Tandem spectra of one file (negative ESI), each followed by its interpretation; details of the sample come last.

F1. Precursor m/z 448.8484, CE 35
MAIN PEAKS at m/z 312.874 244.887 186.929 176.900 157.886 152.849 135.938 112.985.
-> Reads as inorganic or metal-containing ion. Estimated probability 0.80. The spectrum may be mixed. Retention 79 s.

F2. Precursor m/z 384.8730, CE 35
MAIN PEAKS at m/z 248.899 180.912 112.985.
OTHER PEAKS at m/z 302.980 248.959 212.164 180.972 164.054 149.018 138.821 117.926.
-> Reads as inorganic or metal-containing ion. Estimated probability 0.80. The spectrum may be mixed. Retention 82 s.

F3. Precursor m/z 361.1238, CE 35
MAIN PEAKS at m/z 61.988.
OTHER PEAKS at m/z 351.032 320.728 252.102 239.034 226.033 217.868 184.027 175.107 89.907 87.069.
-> Tentative formulas, best first: C18H21N2O4S- (score 0.22, explains 72%). Retention 77 s.

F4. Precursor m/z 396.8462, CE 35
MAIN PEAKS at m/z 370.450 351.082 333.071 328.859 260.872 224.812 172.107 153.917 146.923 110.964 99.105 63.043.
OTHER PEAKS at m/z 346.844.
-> Reads as inorganic or metal-containing ion. Estimated probability 0.80. The spectrum may be mixed. Retention 64 s.

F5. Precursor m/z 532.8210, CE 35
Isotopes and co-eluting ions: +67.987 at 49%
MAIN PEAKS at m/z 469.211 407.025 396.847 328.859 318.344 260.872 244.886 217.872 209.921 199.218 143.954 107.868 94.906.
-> Reads as inorganic or metal-containing ion. Estimated probability 0.65. Retention 71 s.

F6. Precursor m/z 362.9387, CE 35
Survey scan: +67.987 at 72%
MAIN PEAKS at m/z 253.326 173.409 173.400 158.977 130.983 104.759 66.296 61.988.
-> Reads as inorganic or metal-containing ion. This scan alone may not settle the call. Estimated probability 0.78. Retention 72 s.

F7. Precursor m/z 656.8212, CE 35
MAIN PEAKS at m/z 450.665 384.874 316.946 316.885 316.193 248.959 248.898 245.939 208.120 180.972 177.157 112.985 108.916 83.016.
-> Reads as inorganic or metal-containing ion. Estimated probability 0.65. The spectrum may be mixed. Retention 70 s.

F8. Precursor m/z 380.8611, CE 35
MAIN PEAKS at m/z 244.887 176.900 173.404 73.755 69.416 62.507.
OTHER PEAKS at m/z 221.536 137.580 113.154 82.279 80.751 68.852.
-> Reads as inorganic or metal-containing ion. This scan alone may not settle the call. Estimated probability 0.78. The spectrum may be mixed. Retention 54 s.

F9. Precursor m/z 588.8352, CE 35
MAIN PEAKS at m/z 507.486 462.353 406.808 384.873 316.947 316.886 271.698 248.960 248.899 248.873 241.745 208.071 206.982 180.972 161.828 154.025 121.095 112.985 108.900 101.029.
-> Reads as inorganic or metal-containing ion. Estimated probability 0.80. The spectrum may be mixed. Retention 86 s.

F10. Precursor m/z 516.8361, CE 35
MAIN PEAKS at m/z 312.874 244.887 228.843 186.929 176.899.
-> Reads as inorganic or metal-containing ion. Estimated probability 0.80. The spectrum may be mixed. Retention 69 s.

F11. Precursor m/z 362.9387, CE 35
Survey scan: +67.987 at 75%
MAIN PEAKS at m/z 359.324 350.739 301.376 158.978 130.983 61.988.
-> Reads as inorganic or metal-containing ion. This scan alone may not settle the call. Estimated probability 0.78. Retention 80 s.

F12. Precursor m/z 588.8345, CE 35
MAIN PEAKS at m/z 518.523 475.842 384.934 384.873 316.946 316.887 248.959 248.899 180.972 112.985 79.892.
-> Reads as inorganic or metal-containing ion. Estimated probability 0.80. The spectrum may be mixed. Retention 65 s.

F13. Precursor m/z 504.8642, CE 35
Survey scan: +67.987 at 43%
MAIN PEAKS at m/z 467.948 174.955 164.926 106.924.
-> Reads as inorganic or metal-containing ion. Estimated probability 0.65. Retention 64 s.

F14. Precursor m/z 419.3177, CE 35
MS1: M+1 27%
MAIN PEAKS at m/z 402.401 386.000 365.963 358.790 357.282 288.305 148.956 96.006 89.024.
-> Tentative formulas, best first: C26H43O4- (score 0.24, explains 32%). Retention 60 s.

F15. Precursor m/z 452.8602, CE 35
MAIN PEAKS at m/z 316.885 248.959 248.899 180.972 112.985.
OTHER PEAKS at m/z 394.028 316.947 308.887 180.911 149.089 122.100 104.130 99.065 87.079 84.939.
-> Reads as inorganic or metal-containing ion. Estimated probability 0.80. The spectrum may be mixed. Retention 62 s.

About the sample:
Source: Homo sapiens
Mass spectrometer: Obitrap ID-X Tribrid
This injection: clinical group: deceased body donor; method: HILIC, negative ESI, metabolomics; time: 219 days post-mortem; material: tibial bone; decomposition stage: Skeletonised
Data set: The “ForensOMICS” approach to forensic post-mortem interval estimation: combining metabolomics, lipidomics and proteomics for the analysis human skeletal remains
